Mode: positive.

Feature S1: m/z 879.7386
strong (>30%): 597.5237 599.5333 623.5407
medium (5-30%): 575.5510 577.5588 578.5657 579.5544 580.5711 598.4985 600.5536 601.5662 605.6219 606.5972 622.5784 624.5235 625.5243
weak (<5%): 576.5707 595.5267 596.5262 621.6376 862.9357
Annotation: Ion C55H100NaO6+, likely [M+Na]+ of C55H100O6; structure open. This scan alone may not settle the call. Confidence 0.92. Observed at 29.6 min.
Peak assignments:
605.6219 C41H81O2+
623.5407 C42H71O3+

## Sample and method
Species: Homo sapiens
Acquired on: LTQ Velos ETD
Sample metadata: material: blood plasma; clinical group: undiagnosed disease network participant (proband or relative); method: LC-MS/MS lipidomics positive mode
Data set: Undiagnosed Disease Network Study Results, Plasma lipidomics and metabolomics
